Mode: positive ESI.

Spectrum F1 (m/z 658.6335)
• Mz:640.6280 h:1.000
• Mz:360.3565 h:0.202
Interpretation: Reads as inorganic or metal-containing ion. It comes off at 554 s.

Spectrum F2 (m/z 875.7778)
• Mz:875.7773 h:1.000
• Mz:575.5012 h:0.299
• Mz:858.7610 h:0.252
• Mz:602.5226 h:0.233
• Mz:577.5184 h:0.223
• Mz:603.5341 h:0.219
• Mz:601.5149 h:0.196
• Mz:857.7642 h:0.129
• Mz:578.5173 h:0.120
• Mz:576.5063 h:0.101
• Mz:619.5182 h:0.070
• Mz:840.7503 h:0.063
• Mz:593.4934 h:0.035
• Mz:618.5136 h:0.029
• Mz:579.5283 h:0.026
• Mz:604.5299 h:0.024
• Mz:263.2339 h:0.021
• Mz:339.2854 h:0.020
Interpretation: Ion formula probably C54H103N2O6+. It comes off at 565 s.
Annotated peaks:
- 263.2339 C13H31N2O3+
- 578.5173 C36H68NO4+
- 593.4934 C35H65N2O5+
- 601.5149 C34H69N2O6+
- 618.5136 C38H68NO5+
- 619.5182 C38H69NO5+•
- 840.7503 C54H98NO5+
- 858.7610 C54H100NO6+
- 875.7773 precursor

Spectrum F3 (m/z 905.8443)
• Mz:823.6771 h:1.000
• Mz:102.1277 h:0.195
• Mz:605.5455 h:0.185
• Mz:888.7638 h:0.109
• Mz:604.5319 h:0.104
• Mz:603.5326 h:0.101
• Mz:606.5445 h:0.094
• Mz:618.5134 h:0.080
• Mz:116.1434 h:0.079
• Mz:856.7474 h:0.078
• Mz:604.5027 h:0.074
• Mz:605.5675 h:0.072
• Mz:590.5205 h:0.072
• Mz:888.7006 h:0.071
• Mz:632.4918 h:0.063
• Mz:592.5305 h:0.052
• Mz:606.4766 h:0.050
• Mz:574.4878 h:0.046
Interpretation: Fragments with one fitting formula: 116.1434 C7H18N+, 102.1277 C6H16N+. It comes off at 591 s.

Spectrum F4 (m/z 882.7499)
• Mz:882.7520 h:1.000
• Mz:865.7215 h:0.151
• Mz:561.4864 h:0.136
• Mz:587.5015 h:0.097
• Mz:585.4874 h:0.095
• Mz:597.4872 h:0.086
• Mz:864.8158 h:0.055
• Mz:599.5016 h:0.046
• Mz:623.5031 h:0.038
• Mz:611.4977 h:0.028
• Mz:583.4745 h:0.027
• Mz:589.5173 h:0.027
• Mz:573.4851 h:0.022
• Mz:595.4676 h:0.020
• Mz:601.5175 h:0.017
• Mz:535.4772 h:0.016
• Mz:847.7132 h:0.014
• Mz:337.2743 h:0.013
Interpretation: Composition C56H100NO6+; not identified further. Likely class: Glycerolipids. It comes off at 595 s.
Annotated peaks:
- 337.2743 C21H37O3+
- 535.4772 C37H61NO+•
- 561.4864 C36H65O4+
- 583.4745 C38H63O4+
- 585.4874 C38H65O4+
- 587.5015 C38H67O4+
- 589.5173 C38H69O4+
- 597.4872 C39H65O4+
- 599.5016 C39H67O4+
- 601.5175 C39H69O4+
- 623.5031 C41H67O4+
- 882.7520 precursor

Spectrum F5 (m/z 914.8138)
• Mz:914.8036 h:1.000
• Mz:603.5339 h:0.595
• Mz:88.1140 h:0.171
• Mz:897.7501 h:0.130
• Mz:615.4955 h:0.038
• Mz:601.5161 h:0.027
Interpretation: Ion formula probably C58H108NO6+. It comes off at 596 s.
Annotated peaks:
- 603.5339 C39H71O4+

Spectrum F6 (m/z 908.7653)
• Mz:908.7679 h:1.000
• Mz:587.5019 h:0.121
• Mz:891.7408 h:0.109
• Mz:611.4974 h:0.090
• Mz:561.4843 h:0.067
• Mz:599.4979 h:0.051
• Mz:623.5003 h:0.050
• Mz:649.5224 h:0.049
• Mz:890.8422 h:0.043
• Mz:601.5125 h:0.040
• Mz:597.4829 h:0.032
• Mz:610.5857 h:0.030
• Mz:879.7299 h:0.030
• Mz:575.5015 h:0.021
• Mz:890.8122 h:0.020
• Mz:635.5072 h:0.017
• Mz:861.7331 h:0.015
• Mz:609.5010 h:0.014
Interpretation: Ion formula probably C58H102NO6+. This scan alone may not settle the call. It comes off at 598 s.

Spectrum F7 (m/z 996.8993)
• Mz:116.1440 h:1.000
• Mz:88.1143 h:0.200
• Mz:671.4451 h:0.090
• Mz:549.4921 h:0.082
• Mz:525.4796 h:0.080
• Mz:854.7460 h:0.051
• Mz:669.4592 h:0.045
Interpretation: Ion formula probably C64H118NO6+. This scan alone may not settle the call. It comes off at 614 s.

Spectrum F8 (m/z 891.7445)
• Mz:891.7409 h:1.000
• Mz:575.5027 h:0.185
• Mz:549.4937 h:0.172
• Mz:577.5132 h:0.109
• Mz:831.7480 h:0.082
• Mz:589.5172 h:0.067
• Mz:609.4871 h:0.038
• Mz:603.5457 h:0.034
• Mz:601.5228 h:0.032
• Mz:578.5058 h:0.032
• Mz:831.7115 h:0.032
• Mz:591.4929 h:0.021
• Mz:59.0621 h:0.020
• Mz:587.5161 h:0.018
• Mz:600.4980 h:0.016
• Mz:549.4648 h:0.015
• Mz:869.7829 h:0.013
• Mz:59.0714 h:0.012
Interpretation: Ion formula probably C56H100NaO6+. It comes off at 616 s.
Annotated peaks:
- 587.5161 C40H68NaO+
- 601.5228 C39H69O4+
- 603.5457 C41H72NaO+
- 891.7409 precursor

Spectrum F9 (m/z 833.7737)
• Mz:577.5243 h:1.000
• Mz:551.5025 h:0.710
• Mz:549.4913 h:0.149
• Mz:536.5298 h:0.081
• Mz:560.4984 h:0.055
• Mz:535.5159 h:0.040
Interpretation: Ion formula probably C53H102NO5+. What was isolated is the M+1 isotope of that ion. It comes off at 630 s.

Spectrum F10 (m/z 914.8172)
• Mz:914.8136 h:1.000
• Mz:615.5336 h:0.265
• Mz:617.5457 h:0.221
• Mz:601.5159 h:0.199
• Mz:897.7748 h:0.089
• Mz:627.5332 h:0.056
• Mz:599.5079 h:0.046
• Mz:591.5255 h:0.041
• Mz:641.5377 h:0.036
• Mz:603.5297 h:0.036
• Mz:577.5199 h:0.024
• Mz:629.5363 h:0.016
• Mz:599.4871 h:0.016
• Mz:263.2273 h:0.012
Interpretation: Composition C58H108NO6+; not identified further. It comes off at 631 s.

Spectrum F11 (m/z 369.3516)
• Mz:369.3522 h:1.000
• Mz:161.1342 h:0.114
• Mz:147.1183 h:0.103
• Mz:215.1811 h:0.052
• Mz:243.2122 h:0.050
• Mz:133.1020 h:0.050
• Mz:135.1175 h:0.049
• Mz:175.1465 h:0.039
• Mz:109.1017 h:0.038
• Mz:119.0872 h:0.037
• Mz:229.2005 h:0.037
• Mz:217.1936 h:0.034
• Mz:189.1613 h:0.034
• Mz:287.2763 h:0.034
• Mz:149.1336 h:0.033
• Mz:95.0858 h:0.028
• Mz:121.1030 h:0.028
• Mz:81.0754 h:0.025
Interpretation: Ion formula probably C27H45+. This scan alone may not settle the call. It comes off at 655 s.

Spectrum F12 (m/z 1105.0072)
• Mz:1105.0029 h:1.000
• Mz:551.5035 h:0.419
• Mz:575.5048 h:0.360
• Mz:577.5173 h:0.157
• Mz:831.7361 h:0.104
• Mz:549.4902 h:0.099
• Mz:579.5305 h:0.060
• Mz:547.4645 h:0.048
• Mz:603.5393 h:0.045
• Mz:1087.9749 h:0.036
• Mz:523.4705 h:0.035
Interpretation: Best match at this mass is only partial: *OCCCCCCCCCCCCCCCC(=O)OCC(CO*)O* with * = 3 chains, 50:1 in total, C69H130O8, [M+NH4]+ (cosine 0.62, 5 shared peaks). It comes off at 677 s.

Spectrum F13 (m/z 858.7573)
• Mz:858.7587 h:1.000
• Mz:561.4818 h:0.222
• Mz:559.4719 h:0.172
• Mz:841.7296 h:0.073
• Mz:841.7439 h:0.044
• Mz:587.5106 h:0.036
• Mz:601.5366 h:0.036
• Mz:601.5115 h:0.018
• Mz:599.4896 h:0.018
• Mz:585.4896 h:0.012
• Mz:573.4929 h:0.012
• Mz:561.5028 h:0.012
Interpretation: Composition C54H100NO6+; not identified further. It comes off at 688 s.

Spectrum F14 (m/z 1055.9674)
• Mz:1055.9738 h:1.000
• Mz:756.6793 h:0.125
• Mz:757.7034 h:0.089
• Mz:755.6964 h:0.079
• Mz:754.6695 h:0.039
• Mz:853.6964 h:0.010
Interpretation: Ion formula probably C68H128NO6+. What was isolated is the M+1 isotope of that ion. It comes off at 698 s.

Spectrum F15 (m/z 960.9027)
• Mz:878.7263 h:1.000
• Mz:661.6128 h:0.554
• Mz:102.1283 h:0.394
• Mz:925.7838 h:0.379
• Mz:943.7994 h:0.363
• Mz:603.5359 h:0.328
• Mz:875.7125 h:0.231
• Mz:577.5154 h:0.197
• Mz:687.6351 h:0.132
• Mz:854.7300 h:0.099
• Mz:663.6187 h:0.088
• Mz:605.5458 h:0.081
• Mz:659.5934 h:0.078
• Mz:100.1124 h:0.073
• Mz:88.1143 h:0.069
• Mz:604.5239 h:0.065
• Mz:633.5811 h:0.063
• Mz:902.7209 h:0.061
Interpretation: Fragments with one fitting formula: 102.1283 C6H16N+, 100.1124 C6H14N+. It comes off at 784 s.

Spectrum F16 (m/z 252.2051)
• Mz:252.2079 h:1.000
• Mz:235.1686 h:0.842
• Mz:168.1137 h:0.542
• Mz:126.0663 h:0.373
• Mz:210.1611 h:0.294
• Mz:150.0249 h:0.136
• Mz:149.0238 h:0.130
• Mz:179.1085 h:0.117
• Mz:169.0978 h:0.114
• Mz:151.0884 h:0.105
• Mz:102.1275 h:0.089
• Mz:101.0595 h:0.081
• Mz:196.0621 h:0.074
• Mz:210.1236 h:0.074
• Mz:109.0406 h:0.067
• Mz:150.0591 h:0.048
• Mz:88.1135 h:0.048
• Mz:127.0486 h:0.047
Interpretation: Fragments with one fitting formula: 102.1275 C6H16N+. Tentative formulas, best first: C14H26N3O+ (score 0.09, explains 51%). It comes off at 801 s.

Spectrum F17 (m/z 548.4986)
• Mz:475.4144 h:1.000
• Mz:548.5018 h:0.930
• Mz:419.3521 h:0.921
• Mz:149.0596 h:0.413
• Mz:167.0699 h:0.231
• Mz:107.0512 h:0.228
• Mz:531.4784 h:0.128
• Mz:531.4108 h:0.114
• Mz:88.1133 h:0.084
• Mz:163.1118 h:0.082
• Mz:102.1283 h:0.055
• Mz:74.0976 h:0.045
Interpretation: [M+NH4]+ of C35H62O3; probably Irganox 1076, CCCCCCCCCCCCCCCCCCOC(=O)CCc1cc(C(C)(C)C)c(O)c(C(C)(C)C)c1 or a near isomer. Likely class: Fatty Acyls. It comes off at 821 s.
Candidates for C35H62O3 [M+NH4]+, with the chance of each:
- 38% Irganox 1076, CCCCCCCCCCCCCCCCCCOC(=O)CCc1cc(C(C)(C)C)c(O)c(C(C)(C)C)c1
- 3% octadecyl 3-(2,3-ditert-butyl-4-hydroxyphenyl)propanoate, CCCCCCCCCCCCCCCCCCOC(=O)CCc1ccc(O)c(C(C)(C)C)c1C(C)(C)C
- 59% none of these
Annotated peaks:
- 149.0596 C9H9O2+
- 163.1118 C11H15O+
- 167.0699 C9H11O3+
- 419.3521 C27H47O3+
- 475.4144 C31H55O3+
- 531.4784 C35H63O3+
- 548.5018 precursor

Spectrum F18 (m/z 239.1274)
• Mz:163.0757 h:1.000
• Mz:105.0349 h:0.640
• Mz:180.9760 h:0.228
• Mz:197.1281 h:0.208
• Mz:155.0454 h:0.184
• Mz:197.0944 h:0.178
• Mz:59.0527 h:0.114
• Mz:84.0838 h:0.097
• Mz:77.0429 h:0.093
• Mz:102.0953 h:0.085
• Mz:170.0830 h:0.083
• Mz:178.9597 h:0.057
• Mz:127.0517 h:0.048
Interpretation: Ion formula probably C13H19O4+. This spectrum alone may not be enough to confirm it. It comes off at 887 s.

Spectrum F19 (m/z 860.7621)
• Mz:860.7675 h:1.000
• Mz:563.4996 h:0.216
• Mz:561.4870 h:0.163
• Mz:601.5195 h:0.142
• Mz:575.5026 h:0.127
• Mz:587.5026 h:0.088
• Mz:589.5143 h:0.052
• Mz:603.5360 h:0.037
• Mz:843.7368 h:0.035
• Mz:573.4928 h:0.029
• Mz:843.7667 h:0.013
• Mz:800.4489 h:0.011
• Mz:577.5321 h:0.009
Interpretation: Composition C54H102NO6+; not identified further. Likely class: Glycerolipids. It comes off at 1024 s.
Annotated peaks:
- 561.4870 C36H65O4+
- 573.4928 C37H65O4+
- 575.5026 C37H67O4+
- 587.5026 C38H67O4+
- 601.5195 C39H69O4+
- 603.5360 C39H71O4+
- 860.7675 precursor

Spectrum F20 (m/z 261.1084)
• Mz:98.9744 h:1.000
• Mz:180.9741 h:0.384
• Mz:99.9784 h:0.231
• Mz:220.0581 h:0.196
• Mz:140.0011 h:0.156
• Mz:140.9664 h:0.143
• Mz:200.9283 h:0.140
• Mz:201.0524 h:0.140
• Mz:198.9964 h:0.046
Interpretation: Ion formula probably C13H18NaO4+. Another ion of the same compound would help confirm this. It comes off at 1066 s.

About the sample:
Method: positive ion mode
Run type: pooled QC
Project: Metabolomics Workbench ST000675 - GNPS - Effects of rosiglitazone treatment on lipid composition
